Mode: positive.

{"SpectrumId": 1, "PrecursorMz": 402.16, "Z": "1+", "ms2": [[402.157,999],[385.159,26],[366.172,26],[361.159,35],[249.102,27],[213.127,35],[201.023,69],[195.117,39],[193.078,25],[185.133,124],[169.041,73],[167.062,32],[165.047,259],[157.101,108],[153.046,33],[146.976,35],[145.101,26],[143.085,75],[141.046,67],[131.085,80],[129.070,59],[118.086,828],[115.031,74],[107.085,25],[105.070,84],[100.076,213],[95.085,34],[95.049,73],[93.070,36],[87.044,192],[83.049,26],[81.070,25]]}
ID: Fragments with one fitting formula: 131.085 C10H11+, 129.070 C10H9+, 118.086 C5H12NO2+, 105.070 C8H9+, 100.076 C5H10NO+, 95.049 C6H7O+, 87.044 C4H7O2+. Retention 7.8 min.

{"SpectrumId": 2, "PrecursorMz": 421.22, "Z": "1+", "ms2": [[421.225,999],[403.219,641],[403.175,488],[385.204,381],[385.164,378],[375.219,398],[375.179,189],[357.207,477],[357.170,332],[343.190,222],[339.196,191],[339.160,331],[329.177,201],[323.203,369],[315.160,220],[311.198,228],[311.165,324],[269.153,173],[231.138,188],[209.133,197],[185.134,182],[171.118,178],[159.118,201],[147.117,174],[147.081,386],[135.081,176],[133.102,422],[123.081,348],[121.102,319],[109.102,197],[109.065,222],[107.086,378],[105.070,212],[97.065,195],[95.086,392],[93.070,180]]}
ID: Fragments with one fitting formula: 147.117 C11H15+, 135.081 C9H11O+, 133.102 C10H13+, 123.081 C8H11O+, 121.102 C9H13+, 109.102 C8H13+, 109.065 C7H9O+, 107.086 C8H11+, 105.070 C8H9+, 97.065 C6H9O+, 95.086 C7H11+, 93.070 C7H9+. Retention 7.5 min.

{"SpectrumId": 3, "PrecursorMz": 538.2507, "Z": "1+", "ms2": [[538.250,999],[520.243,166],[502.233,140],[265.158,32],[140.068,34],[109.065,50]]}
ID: Fragments with one fitting formula: 109.065 C7H9O+. Retention 7.8 min.

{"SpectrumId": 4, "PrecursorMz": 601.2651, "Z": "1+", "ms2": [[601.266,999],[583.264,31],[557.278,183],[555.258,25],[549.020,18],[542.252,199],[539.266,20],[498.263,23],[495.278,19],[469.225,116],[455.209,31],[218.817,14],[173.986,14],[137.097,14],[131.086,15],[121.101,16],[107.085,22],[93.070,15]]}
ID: Fragments with one fitting formula: 137.097 C9H13O+, 131.086 C10H11+, 121.101 C9H13+, 107.085 C8H11+, 93.070 C7H9+. Retention 7.4 min.

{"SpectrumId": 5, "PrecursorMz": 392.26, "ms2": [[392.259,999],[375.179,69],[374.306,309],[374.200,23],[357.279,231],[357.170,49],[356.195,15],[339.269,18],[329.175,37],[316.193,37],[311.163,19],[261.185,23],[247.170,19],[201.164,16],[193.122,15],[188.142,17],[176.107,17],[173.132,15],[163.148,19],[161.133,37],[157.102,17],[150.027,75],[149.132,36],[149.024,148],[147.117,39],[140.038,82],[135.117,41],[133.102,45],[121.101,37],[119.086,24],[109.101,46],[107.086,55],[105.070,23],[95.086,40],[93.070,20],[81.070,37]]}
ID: Fragments with one fitting formula: 163.148 C12H19+, 161.133 C12H17+, 149.132 C11H17+, 147.117 C11H15+, 135.117 C10H15+, 133.102 C10H13+, 121.101 C9H13+, 119.086 C9H11+, 109.101 C8H13+, 107.086 C8H11+, 105.070 C8H9+, 95.086 C7H11+, 93.070 C7H9+, 81.070 C6H9+. Retention 7.9 min.

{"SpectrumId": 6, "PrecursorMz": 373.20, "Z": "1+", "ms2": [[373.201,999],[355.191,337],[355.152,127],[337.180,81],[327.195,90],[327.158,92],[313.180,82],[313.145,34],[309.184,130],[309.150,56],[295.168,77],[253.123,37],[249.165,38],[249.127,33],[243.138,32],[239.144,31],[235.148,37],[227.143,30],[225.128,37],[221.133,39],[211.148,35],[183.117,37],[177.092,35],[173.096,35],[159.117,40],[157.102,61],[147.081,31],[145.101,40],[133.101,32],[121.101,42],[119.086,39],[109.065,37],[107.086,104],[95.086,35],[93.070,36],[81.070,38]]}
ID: Fragments with one fitting formula: 159.117 C12H15+, 133.101 C10H13+, 121.101 C9H13+, 119.086 C9H11+, 109.065 C7H9O+, 107.086 C8H11+, 95.086 C7H11+, 93.070 C7H9+, 81.070 C6H9+. Retention 7.5 min.

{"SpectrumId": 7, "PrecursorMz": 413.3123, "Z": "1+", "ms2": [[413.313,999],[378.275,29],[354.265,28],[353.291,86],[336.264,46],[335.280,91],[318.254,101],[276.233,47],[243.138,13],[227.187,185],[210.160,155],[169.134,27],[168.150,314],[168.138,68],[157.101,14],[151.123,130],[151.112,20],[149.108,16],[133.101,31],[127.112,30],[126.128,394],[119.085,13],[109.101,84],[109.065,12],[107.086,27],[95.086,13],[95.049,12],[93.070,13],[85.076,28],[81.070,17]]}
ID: Fragments with one fitting formula: 169.134 C9H17N2O+, 168.150 C9H18N3+, 151.123 C9H15N2+, 151.112 C10H15O+, 133.101 C10H13+, 127.112 C8H15O+, 126.128 C8H16N+, 109.101 C8H13+, 107.086 C8H11+, 85.076 C4H9N2+. Retention 7.4 min.

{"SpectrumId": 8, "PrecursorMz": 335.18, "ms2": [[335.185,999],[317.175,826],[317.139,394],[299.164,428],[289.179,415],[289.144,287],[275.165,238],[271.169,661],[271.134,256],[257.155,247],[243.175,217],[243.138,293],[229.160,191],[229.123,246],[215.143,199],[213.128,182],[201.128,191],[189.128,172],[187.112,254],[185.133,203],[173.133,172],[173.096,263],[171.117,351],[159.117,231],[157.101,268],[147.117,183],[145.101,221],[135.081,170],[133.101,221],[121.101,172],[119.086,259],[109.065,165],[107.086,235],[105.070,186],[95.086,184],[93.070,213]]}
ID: Likely calcium adduct ion: CaC14H33NO3S+. Retention 7.4 min.

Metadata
Source given for the study: environmental samples
Acquired on: Q Exactive
Preparation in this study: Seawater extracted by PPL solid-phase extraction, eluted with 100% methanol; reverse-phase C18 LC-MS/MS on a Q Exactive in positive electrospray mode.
This injection: extract: PPL solid-phase extraction, methanol elution; material: seawater dissolved organic matter; method: C18 reverse phase, positive ESI, Q Exactive
Title: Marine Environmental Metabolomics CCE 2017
